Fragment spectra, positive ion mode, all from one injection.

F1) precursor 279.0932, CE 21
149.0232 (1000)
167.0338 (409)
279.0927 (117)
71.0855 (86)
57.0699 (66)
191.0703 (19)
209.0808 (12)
No formula scored well. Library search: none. The spectrum may be mixed. Retention time: 1207 s.

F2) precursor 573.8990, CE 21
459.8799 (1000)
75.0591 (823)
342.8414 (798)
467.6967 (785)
Likely inorganic or metal-containing ion. Retention time: 1208 s.

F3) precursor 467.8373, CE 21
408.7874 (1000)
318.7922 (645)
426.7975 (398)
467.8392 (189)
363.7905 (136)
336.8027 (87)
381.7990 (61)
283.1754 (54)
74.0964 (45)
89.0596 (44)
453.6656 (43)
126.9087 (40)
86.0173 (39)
Likely inorganic or metal-containing ion. Retention time: 1208 s.

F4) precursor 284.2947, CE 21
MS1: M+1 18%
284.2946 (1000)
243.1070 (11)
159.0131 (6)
Ion formula probably C18H38NO+. Possibly formed in the source. Retention time: 1209 s.

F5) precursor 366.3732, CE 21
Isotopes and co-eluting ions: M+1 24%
366.3729 (1000) <C24H48NO+ precursor>
284.2948 (77) <C18H38NO+ (C6H10 lost)>
288.7816 (9)
232.9648 (8)
107.0278 (8)
83.1174 (7)
Ion formula probably C24H48NO+. Retention time: 1209 s.
Chance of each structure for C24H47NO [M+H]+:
0.14 N-cyclohexyloctadecanamide, CCCCCCCCCCCCCCCCCC(=O)NC1CCCCC1
0.86 other

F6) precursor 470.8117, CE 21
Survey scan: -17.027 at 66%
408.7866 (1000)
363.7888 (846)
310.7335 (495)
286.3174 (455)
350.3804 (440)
Likely inorganic or metal-containing ion. Retention time: 1209 s.

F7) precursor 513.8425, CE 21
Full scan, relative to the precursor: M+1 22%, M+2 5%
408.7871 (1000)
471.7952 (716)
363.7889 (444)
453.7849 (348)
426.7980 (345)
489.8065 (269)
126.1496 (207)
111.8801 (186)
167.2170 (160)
Likely inorganic or metal-containing ion. Retention time: 1210 s.

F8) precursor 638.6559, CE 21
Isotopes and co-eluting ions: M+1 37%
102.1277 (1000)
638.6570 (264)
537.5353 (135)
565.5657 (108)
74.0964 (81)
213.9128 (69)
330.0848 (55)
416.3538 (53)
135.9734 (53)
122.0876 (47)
Formula candidates: C40H84N3O2+ (63% of fragment height). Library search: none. Retention time: 1210 s.

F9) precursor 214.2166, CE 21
214.2166 (1000) <C13H28NO+ precursor>
154.1591 (299) <C10H20N+ (C3H8O lost)>
158.0270 (20)
152.0950 (12)
143.9151 (11)
123.8923 (11)
Likely formula C13H27NO ([M+H]+, ion C13H28NO+). Retention time: 1210 s.

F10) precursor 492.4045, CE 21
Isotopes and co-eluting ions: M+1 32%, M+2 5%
102.1276 (1000)
492.4045 (78) <C30H54NO4+ precursor>
85.1012 (58) <C6H13+>
202.0675 (17)
214.2233 (16)
192.9140 (15)
400.9239 (14)
268.3215 (14)
145.0414 (13)
345.9846 (13)
54.0575 (12)
Ion formula probably C30H54NO4+. This scan alone may not settle the call. Retention time: 1211 s.

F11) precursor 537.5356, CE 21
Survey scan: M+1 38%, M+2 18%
537.5352 (1000) <C34H69N2O2+ precursor>
282.2793 (470) <C18H36NO+>
299.3056 (355) <C18H39N2O+>
281.2946 (325) <C18H37N2+>
281.2551 (30)
125.8928 (27)
253.0399 (26)
74.0298 (25)
212.9721 (25)
281.7453 (24)
Likely N-[2-(hexadecanoylamino)ethyl]hexadecanamide, CCCCCCCCCCCCCCCC(=O)NCCNC(=O)CCCCCCCCCCCCCCC or a close isomer (C34H68N2O2, [M+H]+). Retention time: 1211 s.
Chance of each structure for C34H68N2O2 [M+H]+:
0.71 N-[2-(hexadecanoylamino)ethyl]hexadecanamide, CCCCCCCCCCCCCCCC(=O)NCCNC(=O)CCCCCCCCCCCCCCC
0.04 2-hexyl-N-[2-(2-hexyldecanoylamino)ethyl]decanamide, CCCCCCCCC(CCCCCC)C(=O)NCCNC(=O)C(CCCCCC)CCCCCCCC
0.25 other

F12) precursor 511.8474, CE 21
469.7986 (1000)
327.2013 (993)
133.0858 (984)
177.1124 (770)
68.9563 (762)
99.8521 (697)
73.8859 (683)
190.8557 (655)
Likely inorganic or metal-containing ion. Retention time: 1211 s.

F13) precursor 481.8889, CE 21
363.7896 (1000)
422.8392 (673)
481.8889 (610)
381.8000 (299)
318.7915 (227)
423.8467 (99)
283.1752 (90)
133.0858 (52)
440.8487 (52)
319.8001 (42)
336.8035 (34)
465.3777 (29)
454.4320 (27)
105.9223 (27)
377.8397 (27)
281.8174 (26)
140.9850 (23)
Likely inorganic or metal-containing ion. Retention time: 1212 s.

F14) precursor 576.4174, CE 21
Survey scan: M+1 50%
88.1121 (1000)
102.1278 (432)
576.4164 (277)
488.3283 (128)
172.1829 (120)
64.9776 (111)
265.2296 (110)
Formula candidates: C34H59NO4P+ (78% of fragment height). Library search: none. Retention time: 1212 s.

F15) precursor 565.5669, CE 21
565.5665 (1000) <C36H73N2O2+ precursor>
310.3106 (226) <C20H40NO+>
299.3052 (220) <C18H39N2O+>
282.2791 (193) <C18H36NO+>
327.3361 (159) <C20H43N2O+>
309.3259 (132) <C20H41N2+>
281.2947 (121) <C18H37N2+>
184.0716 (34)
159.0221 (29)
386.0430 (27)
468.2000 (26)
117.0451 (26)
224.2090 (25)
158.9640 (24)
Likely N-[2-(hexadecanoylamino)ethyl]octadecanamide, CCCCCCCCCCCCCCCCCC(=O)NCCNC(=O)CCCCCCCCCCCCCCC or a close isomer (C36H72N2O2, [M+H]+). Retention time: 1212 s.
Chance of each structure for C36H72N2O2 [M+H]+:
0.71 N-[2-(hexadecanoylamino)ethyl]octadecanamide, CCCCCCCCCCCCCCCCCC(=O)NCCNC(=O)CCCCCCCCCCCCCCC
0.29 other

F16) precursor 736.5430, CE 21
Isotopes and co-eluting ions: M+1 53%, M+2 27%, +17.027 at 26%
736.5424 (1000) <C51H71NNaO+ precursor>
607.3903 (125) <C43H52NaO+>
663.4543 (109) <C47H60NaO+ (C4H11N lost)>
551.3284 (75) <C39H44NaO+>
495.2649 (68) <C35H36NaO+>
306.6645 (40)
565.5488 (30)
163.0498 (29)
101.9136 (28)
111.0799 (25) <C7H11O+>
Ion formula probably C51H71NNaO+. This scan alone may not settle the call. Retention time: 1213 s.

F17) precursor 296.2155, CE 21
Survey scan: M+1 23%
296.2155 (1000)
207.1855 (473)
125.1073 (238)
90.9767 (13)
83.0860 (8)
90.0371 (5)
Formula candidates: C16H30N3S+ (92% of fragment height). Top candidate: [M+H]+ of C16H29N3S. If C16H30N3S+: fragments: 207.1855 C13H23N2+, 125.1073 C7H13N2+. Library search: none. Retention time: 1214 s.

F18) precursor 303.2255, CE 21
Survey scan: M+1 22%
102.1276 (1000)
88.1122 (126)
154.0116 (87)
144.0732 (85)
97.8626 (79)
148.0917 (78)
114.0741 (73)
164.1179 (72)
No formula scored well. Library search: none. Retention time: 1214 s.

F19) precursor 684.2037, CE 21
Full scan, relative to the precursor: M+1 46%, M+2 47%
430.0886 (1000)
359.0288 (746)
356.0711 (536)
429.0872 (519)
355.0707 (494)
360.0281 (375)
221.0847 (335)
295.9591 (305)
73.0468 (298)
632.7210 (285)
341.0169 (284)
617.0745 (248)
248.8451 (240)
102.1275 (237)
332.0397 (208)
Likely siloxane background ion. Retention time: 1214 s.

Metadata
Sample origin: Homo sapiens; human cytomegalovirus
Instrument: Thermo Orbitrap Exploris 240
Method: positive mode, reversed phase C18
Treatment: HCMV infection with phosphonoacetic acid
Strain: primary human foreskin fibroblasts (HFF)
Time: 72 hours post infection
Dose: 100 ug/mL
Material: cultured primary fibroblast cells
Project: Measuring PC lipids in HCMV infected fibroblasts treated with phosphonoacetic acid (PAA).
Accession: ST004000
